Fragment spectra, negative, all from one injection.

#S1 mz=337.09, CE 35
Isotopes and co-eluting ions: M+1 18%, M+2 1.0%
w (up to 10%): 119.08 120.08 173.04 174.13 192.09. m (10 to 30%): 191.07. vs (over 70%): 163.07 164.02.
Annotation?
The ion is C16H17O8-. This scan alone may not settle the call. Retention time: 18.5 min.

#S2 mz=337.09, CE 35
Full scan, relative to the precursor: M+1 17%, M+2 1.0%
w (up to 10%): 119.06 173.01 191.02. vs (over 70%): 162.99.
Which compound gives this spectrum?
The ion is C16H17O8-. This scan alone may not settle the call. Retention time: 18.5 min.

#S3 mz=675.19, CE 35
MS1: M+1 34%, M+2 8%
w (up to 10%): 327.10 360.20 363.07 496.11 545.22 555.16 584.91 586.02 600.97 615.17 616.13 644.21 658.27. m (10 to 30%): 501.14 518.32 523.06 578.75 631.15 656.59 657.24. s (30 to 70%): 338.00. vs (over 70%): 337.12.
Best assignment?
[2M-H]- of C16H18O8; a weak lead is O=C(C=Cc1ccc(O)cc1)OC1CC(O)(C(=O)O)CC(O)C1O or something close to it. Another ion of the same compound would help confirm this. Retention time: 18.5 min.

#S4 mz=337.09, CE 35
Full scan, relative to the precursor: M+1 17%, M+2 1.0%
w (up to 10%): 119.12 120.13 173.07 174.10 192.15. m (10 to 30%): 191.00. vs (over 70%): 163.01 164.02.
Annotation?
The ion is C16H17O8-. This scan alone may not settle the call. Retention time: 18.5 min.

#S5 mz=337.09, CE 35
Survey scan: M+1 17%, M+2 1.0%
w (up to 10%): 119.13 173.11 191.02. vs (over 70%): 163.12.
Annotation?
The ion is C16H17O8-. This scan alone may not settle the call. Retention time: 18.5 min.

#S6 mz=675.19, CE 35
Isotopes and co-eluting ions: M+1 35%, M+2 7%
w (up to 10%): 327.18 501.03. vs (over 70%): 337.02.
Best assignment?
[2M-H]- of C16H18O8; a weak lead is O=C(C=Cc1ccc(O)cc1)OC1CC(O)(C(=O)O)CC(O)C1O or something close to it. Another ion of the same compound would help confirm this. Retention time: 18.5 min.

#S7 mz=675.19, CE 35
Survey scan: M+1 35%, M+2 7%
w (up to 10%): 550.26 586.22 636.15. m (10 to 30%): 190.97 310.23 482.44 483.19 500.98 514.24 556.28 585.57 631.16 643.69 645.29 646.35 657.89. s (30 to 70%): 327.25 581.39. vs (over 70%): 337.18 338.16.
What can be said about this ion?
The ion is C32H35O16-. Another ion of the same compound would help confirm this. Retention time: 18.5 min.

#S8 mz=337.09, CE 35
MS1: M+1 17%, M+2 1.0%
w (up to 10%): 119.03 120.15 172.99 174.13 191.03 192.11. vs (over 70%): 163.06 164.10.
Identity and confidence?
The ion is C16H17O8-. This scan alone may not settle the call. Retention time: 18.5 min.

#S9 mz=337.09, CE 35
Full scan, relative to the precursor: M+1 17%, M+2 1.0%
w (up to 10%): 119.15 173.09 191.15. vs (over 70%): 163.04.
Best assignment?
The ion is C16H17O8-. This scan alone may not settle the call. Retention time: 18.5 min.

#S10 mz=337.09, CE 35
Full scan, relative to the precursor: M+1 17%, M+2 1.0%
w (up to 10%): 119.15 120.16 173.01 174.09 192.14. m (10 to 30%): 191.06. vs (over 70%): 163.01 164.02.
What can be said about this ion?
The ion is C16H17O8-. This scan alone may not settle the call. Retention time: 18.6 min.

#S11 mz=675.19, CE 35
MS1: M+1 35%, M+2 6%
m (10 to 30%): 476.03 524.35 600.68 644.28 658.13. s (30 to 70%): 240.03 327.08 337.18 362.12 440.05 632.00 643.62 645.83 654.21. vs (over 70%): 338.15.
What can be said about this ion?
The ion is C32H35O16-. Another ion of the same compound would help confirm this. Retention time: 18.6 min.

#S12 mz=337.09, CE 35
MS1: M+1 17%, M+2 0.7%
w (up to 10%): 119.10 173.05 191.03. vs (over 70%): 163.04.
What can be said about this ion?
[M-H]- of C16H18O8; a weak lead is O=C(C=Cc1ccc(O)cc1)OC1CC(O)(C(=O)O)CC(O)C1O or something close to it. Retention time: 18.6 min.
Structure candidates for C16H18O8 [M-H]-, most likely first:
- 0.32 O=C(C=Cc1ccc(O)cc1)OC1CC(O)(C(=O)O)CC(O)C1O
- 0.68 not listed

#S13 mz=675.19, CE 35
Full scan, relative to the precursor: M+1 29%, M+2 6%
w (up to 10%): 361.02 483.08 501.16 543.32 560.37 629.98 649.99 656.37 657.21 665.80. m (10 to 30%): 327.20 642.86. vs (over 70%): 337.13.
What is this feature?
[2M-H]- of C16H18O8; a weak lead is O=C(C=Cc1ccc(O)cc1)OC1CC(O)(C(=O)O)CC(O)C1O or something close to it. Another ion of the same compound would help confirm this. Retention time: 18.6 min.

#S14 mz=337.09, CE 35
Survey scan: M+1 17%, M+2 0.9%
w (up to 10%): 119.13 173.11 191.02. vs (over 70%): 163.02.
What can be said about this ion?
[M-H]- of C16H18O8; a weak lead is O=C(C=Cc1ccc(O)cc1)OC1CC(O)(C(=O)O)CC(O)C1O or something close to it. This scan alone may not settle the call. Retention time: 18.6 min.
Structure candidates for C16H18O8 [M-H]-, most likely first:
- 0.29 O=C(C=Cc1ccc(O)cc1)OC1CC(O)(C(=O)O)CC(O)C1O
- 0.71 not listed

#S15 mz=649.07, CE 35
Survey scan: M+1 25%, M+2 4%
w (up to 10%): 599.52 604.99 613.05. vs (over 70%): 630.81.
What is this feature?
Reads as inorganic or metal-containing ion. Retention time: 18.6 min.

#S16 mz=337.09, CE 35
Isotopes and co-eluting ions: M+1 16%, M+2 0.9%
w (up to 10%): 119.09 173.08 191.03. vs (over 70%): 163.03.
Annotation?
[M-H]- of C16H18O8; a weak lead is O=C(C=Cc1ccc(O)cc1)OC1CC(O)(C(=O)O)CC(O)C1O or something close to it. This scan alone may not settle the call. Retention time: 18.6 min.
Structure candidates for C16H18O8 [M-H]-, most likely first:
- 0.29 O=C(C=Cc1ccc(O)cc1)OC1CC(O)(C(=O)O)CC(O)C1O
- 0.71 not listed

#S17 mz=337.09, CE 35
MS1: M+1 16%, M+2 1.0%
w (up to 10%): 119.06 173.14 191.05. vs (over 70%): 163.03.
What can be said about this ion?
The ion is C16H17O8-. This scan alone may not settle the call. Retention time: 18.7 min.

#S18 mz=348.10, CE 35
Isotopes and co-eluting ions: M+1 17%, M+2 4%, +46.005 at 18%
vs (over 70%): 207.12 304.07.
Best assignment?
Ion formula probably C16H18N3O4S-. This scan alone may not settle the call. Retention time: 18.7 min.

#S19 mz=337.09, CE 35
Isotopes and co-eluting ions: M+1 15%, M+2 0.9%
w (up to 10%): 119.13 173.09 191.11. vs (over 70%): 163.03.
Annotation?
The ion is C16H17O8-. This scan alone may not settle the call. Retention time: 18.7 min.

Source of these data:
Listed for the study as a whole: Jatropha curcas, blank sample
Mass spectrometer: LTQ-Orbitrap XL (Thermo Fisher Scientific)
Sample metadata: tissue: fruit; isolate: KDRI2022_SE15_JC0002; organism: Jatropha curcas; dev stage: stage 2
Project: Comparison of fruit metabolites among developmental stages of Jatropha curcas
